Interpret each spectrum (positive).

add_spectrum(spectrumId="S1", parentMz=201.1222, mzs=np.array([201.122,183.111,173.126,156.100,156.073,155.118,153.100,141.102,128.103,126.088,114.090,87.054,86.095]), intensities=np.array([999,93,459,37,22,66,59,30,26,18,49,23,413]), ann=["C9H17N2O3+ (precursor)","C9H15N2O2+ loss of H2O","C8H17N2O2+ loss of CO","C8H14NO2+ loss of CH3NO","","C8H15N2O+ loss of CH2O2","","C7H13N2O+ loss of C2H4O2","","","C6H12NO+ loss of C3H5NO2","C3H7N2O+ loss of C6H10O2",""])
Annotation: Ion C9H17N2O3+, likely [M+H]+ of C9H16N2O3; structure open. This scan alone may not settle the call. (p = 0.89). Retention 0.6 min.
Structure candidates for C9H16N2O3 [M+H]+, most likely first: CC(C)CC1N=C(O)C(CO)N=C1O: 0.30; Cyclo-(Ile-Ser), CCC(C)C1NC(=O)C(CO)NC1=O: 0.24; something else: 0.46

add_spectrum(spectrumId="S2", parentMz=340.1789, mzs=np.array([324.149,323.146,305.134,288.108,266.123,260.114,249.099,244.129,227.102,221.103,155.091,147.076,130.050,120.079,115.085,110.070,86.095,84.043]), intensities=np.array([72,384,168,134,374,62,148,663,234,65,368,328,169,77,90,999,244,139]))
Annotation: Small ions: 115.085 C5H11N2O+, 86.095 C5H12N+. Often a marker: 86.095 (leucine or isoleucine immonium); isomers are possible. Retention 0.7 min.

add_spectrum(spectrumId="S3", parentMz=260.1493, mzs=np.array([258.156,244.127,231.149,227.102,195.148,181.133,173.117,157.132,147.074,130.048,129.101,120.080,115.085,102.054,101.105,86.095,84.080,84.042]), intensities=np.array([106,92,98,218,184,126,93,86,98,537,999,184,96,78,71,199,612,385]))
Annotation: Ion formula probably C12H22NO5+. The call may need more than this one scan. Retention 0.7 min.

add_spectrum(spectrumId="S4", parentMz=304.1761, mzs=np.array([304.176,287.149,246.131,245.128,244.147,217.132,200.107,199.180,175.085,172.111,172.073,130.063,129.102,120.079,105.069,98.058,91.052,86.095]), intensities=np.array([999,65,58,441,21,222,83,23,55,36,20,54,40,119,25,74,69,120]), ann=["C15H22N5O2+ (precursor)","C15H19N4O2+ loss of NH3","","C14H17N2O2+ loss of CH5N3","","","C13H14NO+ loss of C2H8N4O","","C10H11N2O+ loss of C5H11N3O","C12H14N+ loss of C3H8N4O2","","C9H8N+ loss of C6H14N4O2","C6H13N2O+ loss of C9H9N3O","C8H10N+ loss of C7H12N4O2","C8H9+ loss of C7H13N5O2","","C7H7+","C5H12N+"])
Annotation: Likely N=C(N)NCCCC1NC(=O)C(Cc2ccccc2)NC1=O or a close isomer (C15H21N5O2, [M+H]+). (p = 0.73). Retention 0.7 min.
Structure candidates for C15H21N5O2 [M+H]+, most likely first: N=C(N)NCCCC1NC(=O)C(Cc2ccccc2)NC1=O: 0.73; something else: 0.27

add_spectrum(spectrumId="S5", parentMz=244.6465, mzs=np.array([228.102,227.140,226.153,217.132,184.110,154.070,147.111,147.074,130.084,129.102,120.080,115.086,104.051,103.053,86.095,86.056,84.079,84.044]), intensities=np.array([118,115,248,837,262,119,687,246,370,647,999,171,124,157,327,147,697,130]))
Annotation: Unknown. Retention 0.7 min.

add_spectrum(spectrumId="S6", parentMz=276.1694, mzs=np.array([276.170,260.146,259.144,186.125,175.085,174.065,156.078,147.093,141.101,136.073,130.087,129.101,128.105,120.080,110.071,91.052,86.096,84.080]), intensities=np.array([999,99,619,80,145,78,89,72,70,100,105,89,76,268,111,220,103,332]), ann=["C15H22N3O2+ (precursor)","","C15H19N2O2+ loss of NH3","","C10H11N2O+ loss of C5H11NO","C9H8N3O+ loss of C6H14O","","C9H11N2+ loss of C6H11NO2","C7H13N2O+ loss of C8H9NO","","C6H12NO2+ loss of C9H10N2","C6H13N2O+ loss of C9H9NO","","C8H10N+ loss of C7H12N2O2","C5H8N3+ loss of C10H14O2","","C5H12N+ loss of C10H10N2O2","C5H10N+ loss of C10H12N2O2"])
Annotation: Ion formula probably C15H22N3O2+. This scan alone may not settle the call. (p = 0.72). Retention 0.8 min.

add_spectrum(spectrumId="S7", parentMz=376.1863, mzs=np.array([376.185,279.133,270.181,262.128,261.123,244.131,234.131,233.128,225.159,205.117,171.112,157.097,143.116,136.075,129.101,116.068,86.094,84.080]), intensities=np.array([153,271,101,155,602,66,161,999,56,188,184,111,87,283,152,269,215,49]), ann=["C19H26N3O5+ (precursor)","C14H19N2O4+ loss of C5H7NO","","","C14H17N2O3+ loss of C5H9NO2","","","C13H17N2O2+ loss of C6H9NO3","C12H21N2O2+ loss of C7H5NO3","C8H17N2O4+ loss of C11H9NO","C8H15N2O2+","C7H13N2O2+","C7H15N2O+","C8H10NO+","C6H13N2O+","","","C5H10N+"])
Annotation: Likely Pro-Tyr-Pro, O=C(NC(Cc1ccc(O)cc1)C(=O)N1CCCC1C(=O)O)C1CCCN1 or a close isomer (C19H25N3O5, [M+H]+). (p = 0.71). Retention 0.8 min.
Structure candidates for C19H25N3O5 [M+H]+, most likely first: Pro-Tyr-Pro, O=C(NC(Cc1ccc(O)cc1)C(=O)N1CCCC1C(=O)O)C1CCCN1: 0.71; something else: 0.29

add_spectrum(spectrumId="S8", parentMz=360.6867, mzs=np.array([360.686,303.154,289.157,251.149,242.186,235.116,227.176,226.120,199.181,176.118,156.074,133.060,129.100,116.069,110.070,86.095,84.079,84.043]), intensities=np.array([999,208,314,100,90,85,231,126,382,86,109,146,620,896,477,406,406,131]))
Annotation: Small ions: 116.069 C5H10NO2+, 84.079 C5H10N+. Often a marker: 84.079 (lysine or pipecolate immonium); isomers are possible. Retention 0.8 min.

add_spectrum(spectrumId="S9", parentMz=263.1728, mzs=np.array([245.171,244.166,226.152,221.166,195.113,171.113,162.092,158.138,157.132,156.075,147.113,136.075,129.101,128.106,120.080,110.070,86.095,84.080]), intensities=np.array([84,468,119,101,99,170,85,82,689,106,267,150,235,206,98,174,999,257]), ann=["","","","C13H21N2O+ loss of C2H2O","C10H15N2O2+ loss of C5H8","C8H15N2O2+ loss of C7H8","C10H12NO+ loss of C5H11NO","","C8H17N2O+ loss of C7H6O","","C6H15N2O2+ loss of C9H8","C8H10NO+ loss of C7H13NO","C6H13N2O+ loss of C9H10O","C7H14NO+ loss of C8H9NO","C8H10N+ loss of C7H13NO2","","C5H12N+ loss of C10H11NO2","C5H10N+ loss of C10H13NO2"])
Annotation: Ion formula probably C15H23N2O2+. This scan alone may not settle the call. (p = 0.58). Retention 0.9 min.

add_spectrum(spectrumId="S10", parentMz=263.1389, mzs=np.array([263.137,245.171,244.167,162.091,158.134,157.132,156.077,150.061,147.112,136.074,130.083,129.101,128.106,120.079,110.070,87.100,86.095,84.079]), intensities=np.array([637,90,323,100,113,431,180,79,197,177,106,95,97,184,153,72,999,235]), ann=["C14H19N2O3+ (precursor)","","","C10H12NO+ loss of C4H7NO2","","","","","C6H15N2O2+ loss of C8H4O","C8H10NO+ loss of C6H9NO2","","C6H13N2O+ loss of C8H6O2","C7H14NO+ loss of C7H5NO2","C8H10N+ loss of C6H9NO3","","","C5H12N+ loss of C9H7NO3",""])
Annotation: Ion formula probably C14H19N2O3+. Another ion of the same compound would help confirm this. (p = 0.69). Retention 0.9 min.

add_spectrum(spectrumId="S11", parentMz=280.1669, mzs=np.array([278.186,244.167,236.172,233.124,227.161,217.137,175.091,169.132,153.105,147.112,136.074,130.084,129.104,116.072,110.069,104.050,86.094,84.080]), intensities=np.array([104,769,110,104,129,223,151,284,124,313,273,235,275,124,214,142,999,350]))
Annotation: Small ions: 129.104 C6H13N2O+, 116.072 C5H10NO2+, 104.050 C7H6N+, 84.080 C5H10N+. Often a marker: 84.080 (lysine or pipecolate immonium); isomers are possible. Retention 0.9 min.

add_spectrum(spectrumId="S12", parentMz=628.3122, mzs=np.array([628.313,403.239,402.235,314.118,270.181,245.166,244.165,244.129,226.157,147.111,147.074,133.060,130.088,129.101,110.071,104.052,86.095,84.080]), intensities=np.array([999,32,144,42,23,16,229,28,31,55,15,30,17,36,18,117,21,36]), ann=["C27H46N7O8S+ (precursor)","","","","C13H24N3O3+","","C11H22N3O3+","","C16H20N+","","","C4H9N2O3+","","C6H13N2O+","C5H8N3+","C4H10NS+","C5H12N+","C5H10N+"])
Annotation: Ion C27H46N7O8S+, likely [M+H]+ of C27H45N7O8S; structure open. This scan alone may not settle the call. (p = 0.90). Retention 0.9 min.
Structure candidates for C27H45N7O8S [M+H]+, most likely first: CSCCC(NC(=O)C(C)NC(=O)C1CCC(=O)N1)C(=O)NC(C)C(=O)N1CCCC1C(=O)NC(CCCCN)C(=O)O (in silico): 0.18; something else: 0.82

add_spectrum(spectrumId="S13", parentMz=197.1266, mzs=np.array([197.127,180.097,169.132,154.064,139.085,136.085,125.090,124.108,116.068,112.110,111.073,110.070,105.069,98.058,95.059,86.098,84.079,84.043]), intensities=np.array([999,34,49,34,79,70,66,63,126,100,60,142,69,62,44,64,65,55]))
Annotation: Ion formula probably C10H17N2O2+. This scan alone may not settle the call. Retention 0.9 min.

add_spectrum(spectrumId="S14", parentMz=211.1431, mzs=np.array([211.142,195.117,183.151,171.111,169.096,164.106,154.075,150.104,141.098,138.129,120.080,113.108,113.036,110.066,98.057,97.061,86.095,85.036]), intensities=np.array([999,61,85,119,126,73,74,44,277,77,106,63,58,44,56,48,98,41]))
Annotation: The ion is C11H19N2O2+. This scan alone may not settle the call. Retention 0.9 min.

add_spectrum(spectrumId="S15", parentMz=322.1754, mzs=np.array([247.144,224.111,223.106,220.149,219.148,121.082,120.079]), intensities=np.array([150,71,472,105,546,77,999]), ann=["C14H19N2O2+ loss of C2H5NO2","","C11H15N2O3+ loss of C5H9NO","","C13H19N2O+ loss of C3H5NO3","","C8H10N+"])
Annotation: Likely Val-Phe-Gly, CC(C)C(N)C(=O)NC(Cc1ccccc1)C(=O)NCC(=O)O or a close isomer (C16H23N3O4, [M+H]+). (p = 0.79). Retention 0.9 min.
Structure candidates for C16H23N3O4 [M+H]+, most likely first: Val-Phe-Gly, CC(C)C(N)C(=O)NC(Cc1ccccc1)C(=O)NCC(=O)O: 0.79; something else: 0.21

add_spectrum(spectrumId="S16", parentMz=235.1077, mzs=np.array([235.109,208.117,207.110,190.124,189.102,162.091,156.078,144.079,144.052,129.101,120.079,119.072,112.085,110.069,103.051,91.054,86.095,84.080]), intensities=np.array([956,69,548,108,73,155,86,69,68,61,999,74,45,148,55,68,308,62]), ann=["C12H15N2O3+ (precursor)","","C11H15N2O2+ loss of CO","","C11H13N2O+ loss of CH2O2","C10H12NO+ loss of C2H3NO2","","C10H10N+ loss of C2H5NO3","","","C8H10N+ loss of C4H5NO3","","","","C3H7N2O2+ loss of C9H8O","C7H7+ loss of C5H8N2O3","","C5H10N+ loss of C7H5NO3"])
Annotation: Likely CYCLO(-PHE-SER), O=C1NC(Cc2ccccc2)C(=O)NC1CO or a close isomer (C12H14N2O3, [M+H]+). Likely class: Carboxylic acids and derivatives. (p = 0.71). Retention 0.9 min.
Structure candidates for C12H14N2O3 [M+H]+, most likely first: CYCLO(-PHE-SER), O=C1NC(Cc2ccccc2)C(=O)NC1CO: 0.71; something else: 0.29

add_spectrum(spectrumId="S17", parentMz=444.2449, mzs=np.array([442.266,361.187,360.687,329.182,263.103,245.133,244.129,230.114,197.128,173.127,169.131,147.076,130.049,86.095]), intensities=np.array([159,55,155,85,61,81,999,48,44,91,48,120,40,62]), ann=["","C18H25N4O4+ loss of CH9NO3","","C14H25N4O5+ loss of C5H9NO2","","","C10H18N3O4+","C9H16N3O4+","C10H17N2O2+","C8H17N2O2+","","C5H11N2O3+","C5H8NO3+","C5H12N+"])
Annotation: Ion C19H34N5O7+, likely [M+H]+ of C19H33N5O7; structure open. (p = 0.78). Retention 1.0 min.

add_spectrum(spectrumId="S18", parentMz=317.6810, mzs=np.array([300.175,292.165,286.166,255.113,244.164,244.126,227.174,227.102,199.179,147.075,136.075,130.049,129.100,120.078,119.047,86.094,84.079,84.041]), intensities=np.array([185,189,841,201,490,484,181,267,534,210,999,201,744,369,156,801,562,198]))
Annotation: Small ions: 84.079 C5H10N+. Often a marker: 84.079 (lysine or pipecolate immonium); isomers are possible. Retention 1.0 min.

add_spectrum(spectrumId="S19", parentMz=199.1221, mzs=np.array([199.123,153.063,106.072,105.068]), intensities=np.array([583,59,134,999]), ann=["C13H15N2+ (precursor)","","","C8H9+ loss of C5H6N2"])
Annotation: [M]+ of C13H15N2; best candidate, uncertain: 1-[(3-methylphenyl)methyl]pyridin-1-ium-2-amine, Cc1cccc(C[n+]2ccccc2N)c1. Likely class: Benzene and substituted derivatives. (p = 0.65). Retention 1.0 min.
Structure candidates, most likely first: 1-[(3-methylphenyl)methyl]pyridin-1-ium-2-amine, Cc1cccc(C[n+]2ccccc2N)c1 as [M]+: 0.65; 1-[(3-methylphenyl)methyl]pyridin-4-imine, Cc1cccc(Cn2ccc(=N)cc2)c1 as [M]+: 0.10; something else: 0.25

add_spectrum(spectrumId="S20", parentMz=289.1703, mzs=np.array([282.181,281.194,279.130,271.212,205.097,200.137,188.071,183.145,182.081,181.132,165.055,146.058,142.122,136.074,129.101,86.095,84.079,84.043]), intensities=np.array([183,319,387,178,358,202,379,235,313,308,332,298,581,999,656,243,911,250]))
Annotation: Small ions: 86.095 C5H12N+, 84.079 C5H10N+. Often a marker: 86.095 (leucine or isoleucine immonium), 84.079 (lysine or pipecolate immonium); isomers are possible. Retention 1.1 min.

add_spectrum(spectrumId="S21", parentMz=262.1180, mzs=np.array([262.117,246.094,245.091,244.165,203.081,188.069,175.086,157.132,157.075,156.077,146.059,132.080,130.064,129.100,120.079,110.068,91.053,86.095]), intensities=np.array([91,201,999,281,408,366,344,372,114,126,168,171,172,94,169,117,359,593]), ann=["C13H16N3O3+ (precursor)","","C13H13N2O3+ loss of NH3","","C11H11N2O2+ loss of C2H5NO","C11H10NO2+ loss of C2H6N2O","C10H11N2O+ loss of C3H5NO2","","C10H9N2+ loss of C3H7NO3","C6H10N3O2+ loss of C7H6O","C9H8NO+ loss of C4H8N2O2","C9H10N+ loss of C4H6N2O3","C9H8N+ loss of C4H8N2O3","","C8H10N+ loss of C5H6N2O3","","C7H7+ loss of C6H9N3O3","C5H12N+ loss of C8H4N2O3"])
Annotation: [M+H]+ of C13H15N3O3; a weak lead is Glycyl-tryptophan, NCC(=O)NC(Cc1c[nH]c2ccccc12)C(=O)O or something close to it. (p = 0.51). Retention 1.1 min.
Structure candidates for C13H15N3O3 [M+H]+, most likely first: Glycyl-tryptophan, NCC(=O)NC(Cc1c[nH]c2ccccc12)C(=O)O: 0.25; Trp-gly, NC(Cc1c[nH]c2ccccc12)C(=O)NCC(=O)O: 0.06; something else: 0.69

add_spectrum(spectrumId="S22", parentMz=292.1289, mzs=np.array([292.130,248.130,246.122,206.096,205.097,189.071,188.071,159.089,156.078,146.058,144.081,136.075,132.078,130.063,129.102,120.080,86.095,84.080]), intensities=np.array([283,134,176,124,853,191,999,224,104,490,144,195,160,250,131,364,273,321]), ann=["C14H18N3O4+ (precursor)","","C13H16N3O2+ loss of CH2O2","","C11H13N2O2+ loss of C3H5NO2","","C11H10NO2+ loss of C3H8N2O2","","","","C10H10N+ loss of C4H8N2O4","C8H10NO+ loss of C6H8N2O3","","","C6H13N2O+ loss of C8H5NO3","C8H10N+ loss of C6H8N2O4","C5H12N+","C5H10N+"])
Annotation: Likely NC(CO)C(=O)NC(Cc1c[nH]c2ccccc12)C(=O)O or a close isomer (C14H17N3O4, [M+H]+). (p = 0.72). Retention 1.1 min.
Structure candidates for C14H17N3O4 [M+H]+, most likely first: NC(CO)C(=O)NC(Cc1c[nH]c2ccccc12)C(=O)O: 0.72; NC(COC(=O)C(N)Cc1c[nH]c2ccccc12)C(=O)O: 0.04; something else: 0.24

add_spectrum(spectrumId="S23", parentMz=242.1492, mzs=np.array([242.148,226.126,225.122,198.131,197.127,86.095,84.042]), intensities=np.array([47,116,999,51,573,263,113]), ann=["C11H20N3O3+ (precursor)","","C11H17N2O3+ loss of NH3","","C10H17N2O2+ loss of CH3NO","C5H12N+ loss of C6H8N2O3",""])
Annotation: [M+H]+ of C11H19N3O3; a weak lead is CC(C)CC1NC(=O)C(CCC(N)=O)NC1=O or something close to it. (p = 0.63). Retention 1.1 min.
Structure candidates for C11H19N3O3 [M+H]+, most likely first: CC(C)CC1NC(=O)C(CCC(N)=O)NC1=O: 0.63; 3-(5-butan-2-yl-3,6-dioxopiperazin-2-yl)propanamide, CCC(C)C1NC(=O)C(CCC(N)=O)NC1=O (in silico): 0.03; something else: 0.34

add_spectrum(spectrumId="S24", parentMz=378.2016, mzs=np.array([263.139,236.147,235.143,215.137,137.077,136.074,119.047,116.069,91.053,86.095]), intensities=np.array([360,82,680,57,100,999,71,803,54,44]), ann=["C14H19N2O3+ loss of C5H9NO2","","C13H19N2O2+ loss of C6H9NO3","C10H19N2O3+ loss of C9H9NO2","","C8H10NO+","","C5H10NO2+","C7H7+","C5H12N+"])
Annotation: Likely Tyr-Val-Pro, CC(C)C(NC(=O)C(N)Cc1ccc(O)cc1)C(=O)N1CCCC1C(=O)O or a close isomer (C19H27N3O5, [M+H]+). (p = 0.70). Retention 1.1 min.
Structure candidates for C19H27N3O5 [M+H]+, most likely first: Tyr-Val-Pro, CC(C)C(NC(=O)C(N)Cc1ccc(O)cc1)C(=O)N1CCCC1C(=O)O: 0.70; Val-Tyr-Pro, CC(C)C(N)C(=O)NC(Cc1ccc(O)cc1)C(=O)N1CCCC1C(=O)O: 0.12; something else: 0.18

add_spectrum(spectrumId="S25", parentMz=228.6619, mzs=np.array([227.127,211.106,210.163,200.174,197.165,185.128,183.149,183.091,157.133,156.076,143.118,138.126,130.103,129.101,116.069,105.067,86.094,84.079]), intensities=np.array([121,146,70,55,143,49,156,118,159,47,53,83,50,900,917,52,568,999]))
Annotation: Not annotated. Retention 1.1 min.

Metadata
Organism: Escherichia coli
MS platform: maXis 4G
Study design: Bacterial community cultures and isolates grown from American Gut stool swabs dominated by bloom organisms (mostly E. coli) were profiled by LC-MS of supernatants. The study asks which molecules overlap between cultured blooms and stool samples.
Extract: solid-phase extraction, methanol eluate
Medium: tryptic soy broth
Material: culture supernatant
Data set: AMG Bloom Attack
Keywords: bacteria, cultures, bloom
